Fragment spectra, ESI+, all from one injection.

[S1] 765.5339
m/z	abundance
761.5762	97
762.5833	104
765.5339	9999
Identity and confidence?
Best ion formula, uncertain: C38H78NaO13+. This ion alone may not settle the call. Observed at 422 s.

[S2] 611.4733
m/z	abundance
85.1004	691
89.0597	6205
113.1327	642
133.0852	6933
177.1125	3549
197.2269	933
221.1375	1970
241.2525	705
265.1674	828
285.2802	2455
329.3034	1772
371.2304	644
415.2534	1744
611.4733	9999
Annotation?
Likely CCCCCCCCCCCCCCOCCOCCOCCOCCOCCOCCOCCOCCOCCO or a close isomer (C32H66O10, [M+H]+). Confidence 0.72. Observed at 424 s.
Possible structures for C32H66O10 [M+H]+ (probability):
- CCCCCCCCCCCCCCOCCOCCOCCOCCOCCOCCOCCOCCOCCO (0.72)
- something else (0.28)
Peak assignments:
- 611.4733 C32H67O10+ precursor
- 415.2534 C18H39O10+
- 329.3034 C20H41O3+
- 241.2525 C16H33O+
- 221.1375 C10H21O5+
- 197.2269 C14H29+
- 133.0852 C6H13O3+
- 113.1327 C8H17+
- 89.0597 C4H9O2+
- 85.1004 C6H13+

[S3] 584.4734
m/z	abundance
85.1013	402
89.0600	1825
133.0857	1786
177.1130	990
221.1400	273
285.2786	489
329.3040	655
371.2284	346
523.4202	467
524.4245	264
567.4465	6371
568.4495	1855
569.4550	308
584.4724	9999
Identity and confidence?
Tentatively CCCCCCCCCCCCCCOCCOCCOCCOCCOCCOCCOCCOCCO or a related isomer (C30H62O9, [M+NH4]+). Confidence 0.51. Observed at 426 s.
Possible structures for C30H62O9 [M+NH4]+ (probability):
- CCCCCCCCCCCCCCOCCOCCOCCOCCOCCOCCOCCOCCO (0.51)
- something else (0.49)
Peak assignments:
- 584.4724 C30H66NO9+ precursor
- 567.4465 C30H63O9+ (loss of NH3)
- 523.4202 C28H59O8+ (loss of C2H7NO)
- 371.2284 C16H35O9+
- 285.2786 C18H37O2+
- 133.0857 C6H13O3+
- 89.0600 C4H9O2+
- 85.1013 C6H13+

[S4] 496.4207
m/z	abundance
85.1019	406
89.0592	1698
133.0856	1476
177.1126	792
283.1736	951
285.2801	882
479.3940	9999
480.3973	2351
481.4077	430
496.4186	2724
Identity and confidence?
Tentatively 3,6,9,12,15,18-Hexaoxadotriacontan-1-ol, CCCCCCCCCCCCCCOCCOCCOCCOCCOCCOCCO or a related isomer (C26H54O7, [M+NH4]+). Confidence 0.67. Observed at 428 s.
Possible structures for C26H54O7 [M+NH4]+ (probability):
- 3,6,9,12,15,18-Hexaoxadotriacontan-1-ol, CCCCCCCCCCCCCCOCCOCCOCCOCCOCCOCCO (0.67)
- something else (0.33)
Peak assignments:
- 496.4186 C26H58NO7+ precursor
- 479.3940 C26H55O7+ (loss of NH3)
- 283.1736 C12H27O7+
- 85.1019 C6H13+

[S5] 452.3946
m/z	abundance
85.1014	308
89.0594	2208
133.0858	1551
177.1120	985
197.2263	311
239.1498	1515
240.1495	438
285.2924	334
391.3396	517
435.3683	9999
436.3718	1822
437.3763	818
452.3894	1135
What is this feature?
Tentatively CCCCCCCCCCCCCCOCCOCCOCCOCCOCCO or a related isomer (C24H50O6, [M+NH4]+). Class: Organooxygen compounds. Confidence 0.65. Observed at 430 s.
Possible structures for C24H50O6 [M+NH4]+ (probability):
- CCCCCCCCCCCCCCOCCOCCOCCOCCOCCO (0.65)
- something else (0.35)
Peak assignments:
- 452.3894 C24H54NO6+ precursor
- 435.3683 C24H51O6+ (loss of NH3)
- 391.3396 C22H47O5+ (loss of C2H7NO)

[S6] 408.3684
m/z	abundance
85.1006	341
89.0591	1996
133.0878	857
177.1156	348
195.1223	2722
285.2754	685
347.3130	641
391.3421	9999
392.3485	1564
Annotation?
Best ion formula, uncertain: C22H50NO5+. This ion alone may not settle the call. Confidence 0.71. Observed at 431 s.
Peak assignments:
- 391.3421 C22H47O5+ (loss of NH3)
- 195.1223 C8H19O5+

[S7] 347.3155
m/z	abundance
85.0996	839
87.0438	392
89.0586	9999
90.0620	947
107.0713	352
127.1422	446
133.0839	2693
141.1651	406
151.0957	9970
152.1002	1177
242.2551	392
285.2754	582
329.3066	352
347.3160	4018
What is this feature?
C20H43O4+; most likely C20H42O4 as [M+H]+. No structure assigned. This scan alone may not settle the call. Confidence 0.78. Observed at 432 s.
Possible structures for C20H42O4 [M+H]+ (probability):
- 2-[2-(2-tetradecoxyethoxy)ethoxy]ethanol, CCCCCCCCCCCCCCOCCOCCOCCO (0.35)
- 1-[2-[2-(2-hexoxyethoxy)ethoxy]ethoxy]octane, CCCCCCCCOCCOCCOCCOCCCCCC (0.03)
- something else (0.62)
Peak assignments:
- 347.3160 C20H43O4+ precursor
- 151.0957 C6H15O4+

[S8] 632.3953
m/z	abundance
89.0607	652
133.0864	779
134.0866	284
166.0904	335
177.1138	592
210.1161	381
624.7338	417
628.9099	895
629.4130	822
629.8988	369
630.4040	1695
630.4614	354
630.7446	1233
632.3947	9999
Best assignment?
Low-mass fragments fit 133.0864 C6H13O3+. Observed at 432 s.

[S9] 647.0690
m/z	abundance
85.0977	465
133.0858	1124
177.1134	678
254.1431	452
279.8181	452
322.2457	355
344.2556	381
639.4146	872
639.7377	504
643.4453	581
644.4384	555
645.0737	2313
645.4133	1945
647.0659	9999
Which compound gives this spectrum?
Low-mass fragments fit 133.0858 C6H13O3+. Observed at 432 s.

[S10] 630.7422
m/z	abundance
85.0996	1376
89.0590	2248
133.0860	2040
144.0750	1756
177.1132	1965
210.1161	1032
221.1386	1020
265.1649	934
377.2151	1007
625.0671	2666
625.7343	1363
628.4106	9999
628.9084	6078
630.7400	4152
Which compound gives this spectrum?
Low-mass fragments fit 133.0860 C6H13O3+, 89.0590 C4H9O2+. Observed at 432 s.

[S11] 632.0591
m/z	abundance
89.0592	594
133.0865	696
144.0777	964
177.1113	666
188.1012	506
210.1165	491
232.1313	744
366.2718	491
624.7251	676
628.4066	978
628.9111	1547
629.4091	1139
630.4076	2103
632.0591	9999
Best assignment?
Low-mass fragments fit 89.0592 C4H9O2+. Observed at 433 s.

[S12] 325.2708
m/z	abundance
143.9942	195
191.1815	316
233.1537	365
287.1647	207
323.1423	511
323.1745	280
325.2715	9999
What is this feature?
Ion formula C18H38NaO3+; adduct and structure open. This ion alone may not settle the call. Observed at 433 s.

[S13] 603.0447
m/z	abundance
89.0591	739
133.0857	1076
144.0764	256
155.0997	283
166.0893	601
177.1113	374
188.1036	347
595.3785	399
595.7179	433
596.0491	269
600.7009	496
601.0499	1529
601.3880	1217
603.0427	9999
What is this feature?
Low-mass fragments fit 144.0764 C5H10N3O2+, 133.0857 C6H13O3+, 89.0591 C4H9O2+. Observed at 434 s.

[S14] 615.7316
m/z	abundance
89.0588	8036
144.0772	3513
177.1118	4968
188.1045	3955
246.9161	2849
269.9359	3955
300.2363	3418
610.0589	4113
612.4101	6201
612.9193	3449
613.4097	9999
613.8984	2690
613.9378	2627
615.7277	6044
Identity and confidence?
Low-mass fragments fit 89.0588 C4H9O2+. Observed at 434 s.

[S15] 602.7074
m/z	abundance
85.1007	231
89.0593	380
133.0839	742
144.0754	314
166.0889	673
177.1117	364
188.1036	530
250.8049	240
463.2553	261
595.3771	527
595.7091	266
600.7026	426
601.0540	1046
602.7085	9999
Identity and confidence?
Low-mass fragments fit 89.0593 C4H9O2+, 85.1007 C6H13+. Observed at 435 s.

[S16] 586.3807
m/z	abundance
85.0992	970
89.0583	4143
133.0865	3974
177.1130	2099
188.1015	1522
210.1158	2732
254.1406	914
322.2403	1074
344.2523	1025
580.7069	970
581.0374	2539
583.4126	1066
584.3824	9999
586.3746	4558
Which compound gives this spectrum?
Best ion formula, uncertain: C27H56NO12+. The call may need more than this one scan. Observed at 435 s.

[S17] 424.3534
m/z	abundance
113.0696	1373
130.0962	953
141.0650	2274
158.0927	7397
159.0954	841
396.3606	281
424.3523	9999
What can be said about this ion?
Ion formula C24H46N3O3+; adduct and structure open. This scan alone may not settle the call. Confidence 0.93. Observed at 435 s.
Peak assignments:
- 424.3523 C24H46N3O3+ precursor
- 158.0927 C6H12N3O2+
- 141.0650 C6H9N2O2+

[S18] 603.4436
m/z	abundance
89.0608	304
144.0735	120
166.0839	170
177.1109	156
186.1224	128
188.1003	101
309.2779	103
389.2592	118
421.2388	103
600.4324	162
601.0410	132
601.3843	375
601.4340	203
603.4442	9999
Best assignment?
Best ion formula, uncertain: C31H64NaO9+. This ion alone may not settle the call. Observed at 436 s.

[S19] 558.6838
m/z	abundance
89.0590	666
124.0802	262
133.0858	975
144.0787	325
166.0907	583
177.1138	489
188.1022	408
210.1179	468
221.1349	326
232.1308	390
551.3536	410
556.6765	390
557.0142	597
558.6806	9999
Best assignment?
Low-mass fragments fit 133.0858 C6H13O3+, 89.0590 C4H9O2+. Observed at 436 s.

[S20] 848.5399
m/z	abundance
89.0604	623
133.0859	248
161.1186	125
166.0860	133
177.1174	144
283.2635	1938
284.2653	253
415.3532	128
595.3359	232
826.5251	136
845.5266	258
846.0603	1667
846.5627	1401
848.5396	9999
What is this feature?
Low-mass fragments fit 133.0859 C6H13O3+. Observed at 437 s.

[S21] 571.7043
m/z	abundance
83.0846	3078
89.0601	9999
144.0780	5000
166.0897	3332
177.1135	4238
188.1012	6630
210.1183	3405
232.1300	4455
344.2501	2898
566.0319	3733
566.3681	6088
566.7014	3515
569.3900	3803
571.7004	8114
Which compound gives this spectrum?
Low-mass fragments fit 89.0601 C4H9O2+, 83.0846 C6H11+. Observed at 437 s.

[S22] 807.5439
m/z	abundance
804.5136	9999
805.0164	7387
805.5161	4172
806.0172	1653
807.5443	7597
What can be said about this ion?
Best ion formula, uncertain: C40H80NaO14+. This ion alone may not settle the call. Observed at 438 s.

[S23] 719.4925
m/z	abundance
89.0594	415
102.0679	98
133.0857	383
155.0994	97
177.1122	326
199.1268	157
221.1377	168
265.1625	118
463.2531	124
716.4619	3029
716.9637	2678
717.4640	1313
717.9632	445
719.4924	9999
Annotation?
Best ion formula, uncertain: C36H72NaO12+. Observed at 440 s.

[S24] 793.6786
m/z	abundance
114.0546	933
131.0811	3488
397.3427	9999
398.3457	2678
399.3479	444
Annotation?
Best ion formula, uncertain: C46H89N4O6+. This ion alone may not settle the call. Confidence 0.69. Observed at 441 s.
Peak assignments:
- 397.3427 C23H45N2O3+
- 131.0811 C5H11N2O2+
- 114.0546 C5H8NO2+

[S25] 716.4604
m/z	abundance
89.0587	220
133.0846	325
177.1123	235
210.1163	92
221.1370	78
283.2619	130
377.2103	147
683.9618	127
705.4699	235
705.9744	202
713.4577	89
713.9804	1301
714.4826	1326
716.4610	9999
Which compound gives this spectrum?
Best ion formula, uncertain: C34H70NO12S+. This scan alone may not settle the call. Observed at 442 s.

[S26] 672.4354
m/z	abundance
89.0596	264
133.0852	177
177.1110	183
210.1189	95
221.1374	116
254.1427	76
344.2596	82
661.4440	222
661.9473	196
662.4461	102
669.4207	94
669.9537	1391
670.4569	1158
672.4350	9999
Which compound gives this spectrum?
Low-mass fragments fit 89.0596 C4H9O2+. Observed at 444 s.

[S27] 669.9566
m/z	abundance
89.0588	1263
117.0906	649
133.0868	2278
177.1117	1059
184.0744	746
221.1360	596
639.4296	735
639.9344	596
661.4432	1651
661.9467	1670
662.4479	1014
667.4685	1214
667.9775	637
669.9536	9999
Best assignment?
Low-mass fragments fit 117.0906 C6H13O2+, 89.0588 C4H9O2+. Observed at 444 s.

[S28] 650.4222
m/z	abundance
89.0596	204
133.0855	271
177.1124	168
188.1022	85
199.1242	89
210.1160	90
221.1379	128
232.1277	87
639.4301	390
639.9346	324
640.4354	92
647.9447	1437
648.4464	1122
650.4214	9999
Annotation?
Low-mass fragments fit 133.0855 C6H13O3+, 89.0596 C4H9O2+. Observed at 445 s.

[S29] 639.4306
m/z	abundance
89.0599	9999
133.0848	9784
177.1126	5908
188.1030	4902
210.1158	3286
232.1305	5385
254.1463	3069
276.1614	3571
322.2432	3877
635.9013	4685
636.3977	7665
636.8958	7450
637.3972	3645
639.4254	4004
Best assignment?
Low-mass fragments fit 89.0599 C4H9O2+. Observed at 445 s.
